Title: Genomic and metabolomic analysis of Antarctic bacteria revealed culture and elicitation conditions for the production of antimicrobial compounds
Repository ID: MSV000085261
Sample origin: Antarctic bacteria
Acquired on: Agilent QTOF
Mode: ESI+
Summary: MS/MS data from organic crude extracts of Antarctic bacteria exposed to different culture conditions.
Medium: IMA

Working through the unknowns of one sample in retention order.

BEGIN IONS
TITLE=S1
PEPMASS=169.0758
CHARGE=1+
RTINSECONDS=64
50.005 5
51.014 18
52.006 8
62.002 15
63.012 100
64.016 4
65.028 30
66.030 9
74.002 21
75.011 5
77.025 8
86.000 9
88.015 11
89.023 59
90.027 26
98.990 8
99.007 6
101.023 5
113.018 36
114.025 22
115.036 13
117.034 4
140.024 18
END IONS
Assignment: Ion formula C11H9N2+; adduct and structure open. This scan alone may not settle the call. Much of the strong signal is not assigned to this ion.

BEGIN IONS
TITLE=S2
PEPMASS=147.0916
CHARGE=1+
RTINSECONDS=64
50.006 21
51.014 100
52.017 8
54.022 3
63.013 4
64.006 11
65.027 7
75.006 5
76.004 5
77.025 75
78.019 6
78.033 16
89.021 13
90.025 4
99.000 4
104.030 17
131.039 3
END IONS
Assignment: Ion formula probably C9H11N2+. This ion alone may not settle the call. Much of the strong signal is not assigned to this ion.

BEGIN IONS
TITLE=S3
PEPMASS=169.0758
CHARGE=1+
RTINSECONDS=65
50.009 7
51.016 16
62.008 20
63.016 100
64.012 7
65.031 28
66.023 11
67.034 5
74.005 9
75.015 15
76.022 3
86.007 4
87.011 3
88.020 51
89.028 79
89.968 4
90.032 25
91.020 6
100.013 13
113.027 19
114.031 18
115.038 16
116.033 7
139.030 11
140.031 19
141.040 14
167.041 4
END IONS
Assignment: Ion formula C11H9N2+; adduct and structure open. This scan alone may not settle the call. Much of the strong signal is not assigned to this ion.

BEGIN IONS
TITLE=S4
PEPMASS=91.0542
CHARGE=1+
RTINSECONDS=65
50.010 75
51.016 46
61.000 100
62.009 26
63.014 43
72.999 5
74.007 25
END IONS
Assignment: Ion formula C7H7+; adduct and structure open. This scan alone may not settle the call. Much of the strong signal is not assigned to this ion.

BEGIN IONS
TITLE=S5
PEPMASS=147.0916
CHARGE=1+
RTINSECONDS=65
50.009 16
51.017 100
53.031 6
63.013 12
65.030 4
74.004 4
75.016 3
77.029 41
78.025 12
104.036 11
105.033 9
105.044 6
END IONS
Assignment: Ion formula C9H11N2+; adduct and structure open. This scan alone may not settle the call. Much of the strong signal is not assigned to this ion.

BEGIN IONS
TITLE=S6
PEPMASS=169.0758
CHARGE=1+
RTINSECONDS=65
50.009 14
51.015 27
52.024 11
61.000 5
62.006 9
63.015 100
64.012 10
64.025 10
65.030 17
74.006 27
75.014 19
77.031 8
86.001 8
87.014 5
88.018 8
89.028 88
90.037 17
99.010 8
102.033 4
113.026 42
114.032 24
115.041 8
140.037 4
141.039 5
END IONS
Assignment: Ion formula C11H9N2+; adduct and structure open. This scan alone may not settle the call. Much of the strong signal is not assigned to this ion.

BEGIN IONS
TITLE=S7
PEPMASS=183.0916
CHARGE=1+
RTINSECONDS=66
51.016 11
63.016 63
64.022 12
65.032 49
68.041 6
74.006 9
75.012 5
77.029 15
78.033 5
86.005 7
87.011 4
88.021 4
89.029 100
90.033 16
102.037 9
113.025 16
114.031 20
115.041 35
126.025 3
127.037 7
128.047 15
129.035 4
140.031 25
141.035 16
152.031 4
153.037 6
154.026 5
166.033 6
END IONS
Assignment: Ion formula probably C12H11N2+. This scan alone may not settle the call. Much of the strong signal is not assigned to this ion.

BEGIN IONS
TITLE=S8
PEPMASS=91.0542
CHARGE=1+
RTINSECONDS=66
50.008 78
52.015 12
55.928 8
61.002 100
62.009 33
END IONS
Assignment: Ion formula C7H7+; adduct and structure open. This scan alone may not settle the call. Much of the strong signal is not assigned to this ion.

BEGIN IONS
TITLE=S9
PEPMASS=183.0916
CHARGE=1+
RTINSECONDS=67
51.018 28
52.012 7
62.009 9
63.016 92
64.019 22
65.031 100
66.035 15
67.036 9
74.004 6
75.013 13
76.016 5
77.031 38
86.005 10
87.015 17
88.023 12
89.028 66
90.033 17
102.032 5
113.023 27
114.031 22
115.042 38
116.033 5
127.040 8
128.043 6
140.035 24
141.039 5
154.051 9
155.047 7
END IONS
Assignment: Ion formula probably C12H11N2+. This scan alone may not settle the call. Much of the strong signal is not assigned to this ion.

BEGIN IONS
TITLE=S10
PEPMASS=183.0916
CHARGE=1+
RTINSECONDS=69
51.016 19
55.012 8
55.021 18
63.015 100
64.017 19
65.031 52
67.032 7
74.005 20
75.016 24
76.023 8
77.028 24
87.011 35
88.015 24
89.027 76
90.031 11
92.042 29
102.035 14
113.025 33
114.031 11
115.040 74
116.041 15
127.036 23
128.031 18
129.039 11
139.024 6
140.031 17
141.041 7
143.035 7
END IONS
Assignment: Ion formula probably C12H11N2+. This scan alone may not settle the call. Much of the strong signal is not assigned to this ion.

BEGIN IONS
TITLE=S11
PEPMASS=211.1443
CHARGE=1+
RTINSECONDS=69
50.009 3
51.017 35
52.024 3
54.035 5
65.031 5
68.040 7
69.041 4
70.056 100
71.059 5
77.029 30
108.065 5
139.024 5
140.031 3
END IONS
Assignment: Ion formula probably C11H19N2O2+. This scan alone may not settle the call. Much of the strong signal is not assigned to this ion.

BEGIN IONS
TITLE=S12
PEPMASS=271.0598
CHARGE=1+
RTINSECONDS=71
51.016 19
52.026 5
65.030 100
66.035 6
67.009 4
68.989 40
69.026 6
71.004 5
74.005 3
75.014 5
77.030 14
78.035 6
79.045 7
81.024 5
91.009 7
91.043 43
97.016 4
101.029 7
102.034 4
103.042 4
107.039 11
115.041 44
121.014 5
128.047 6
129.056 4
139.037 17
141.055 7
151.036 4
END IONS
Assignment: Ion formula C15H11O5+; adduct and structure open. This scan alone may not settle the call. Much of the strong signal is not assigned to this ion.

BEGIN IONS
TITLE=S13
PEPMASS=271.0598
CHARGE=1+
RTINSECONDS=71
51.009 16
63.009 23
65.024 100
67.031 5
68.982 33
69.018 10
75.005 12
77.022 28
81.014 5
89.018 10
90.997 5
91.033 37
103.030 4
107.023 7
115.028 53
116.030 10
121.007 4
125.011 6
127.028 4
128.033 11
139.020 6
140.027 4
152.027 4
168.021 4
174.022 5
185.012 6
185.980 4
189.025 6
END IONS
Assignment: Ion formula probably C15H11O5+. This scan alone may not settle the call. Much of the strong signal is not assigned to this ion.

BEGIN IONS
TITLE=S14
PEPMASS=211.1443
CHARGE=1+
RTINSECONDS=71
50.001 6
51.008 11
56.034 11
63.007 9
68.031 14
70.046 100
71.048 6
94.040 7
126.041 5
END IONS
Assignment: Ion formula probably C11H19N2O2+. Much of the strong signal is not assigned to this ion.

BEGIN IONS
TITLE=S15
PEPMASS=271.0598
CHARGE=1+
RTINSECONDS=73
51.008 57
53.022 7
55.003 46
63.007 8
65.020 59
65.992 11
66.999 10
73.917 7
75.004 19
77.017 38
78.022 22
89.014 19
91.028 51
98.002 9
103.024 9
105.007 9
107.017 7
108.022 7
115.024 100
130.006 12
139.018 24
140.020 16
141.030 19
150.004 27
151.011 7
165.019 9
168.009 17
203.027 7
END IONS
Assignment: Ion formula probably C15H11O5+. This scan alone may not settle the call. Much of the strong signal is not assigned to this ion.

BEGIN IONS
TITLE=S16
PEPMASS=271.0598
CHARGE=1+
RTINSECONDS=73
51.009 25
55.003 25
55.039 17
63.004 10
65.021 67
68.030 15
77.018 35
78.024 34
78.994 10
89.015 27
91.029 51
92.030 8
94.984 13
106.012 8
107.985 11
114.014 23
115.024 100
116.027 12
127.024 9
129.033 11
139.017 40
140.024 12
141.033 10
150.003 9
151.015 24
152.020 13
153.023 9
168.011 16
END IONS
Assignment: Ion formula probably C15H11O5+. This scan alone may not settle the call. Much of the strong signal is not assigned to this ion.

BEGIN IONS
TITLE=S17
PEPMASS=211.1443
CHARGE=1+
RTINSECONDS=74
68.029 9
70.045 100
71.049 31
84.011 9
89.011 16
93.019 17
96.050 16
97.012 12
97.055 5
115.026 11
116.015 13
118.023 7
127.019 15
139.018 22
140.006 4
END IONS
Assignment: Ion formula probably C11H19N2O2+. This scan alone may not settle the call. Much of the strong signal is not assigned to this ion.

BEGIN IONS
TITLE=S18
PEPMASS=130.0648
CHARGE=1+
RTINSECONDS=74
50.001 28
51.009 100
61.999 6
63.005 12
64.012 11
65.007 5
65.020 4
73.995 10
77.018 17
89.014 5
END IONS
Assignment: [M+H]+ of C9H7N, probably Quinoline, c1ccc2ncccc2c1. Confidence 0.74.
Ranked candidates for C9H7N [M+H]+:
  74% Quinoline, c1ccc2ncccc2c1
  6% Isoquinoline, c1ccc2cnccc2c1
  20% none of these
Annotated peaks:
  50.001 C3N+ (loss of C6H8)

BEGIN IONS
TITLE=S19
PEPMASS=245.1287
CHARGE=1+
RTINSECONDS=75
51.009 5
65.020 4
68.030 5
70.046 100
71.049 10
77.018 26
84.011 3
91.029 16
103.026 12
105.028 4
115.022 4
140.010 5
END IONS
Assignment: Ion formula probably C14H17N2O2+. This scan alone may not settle the call. Much of the strong signal is not assigned to this ion.
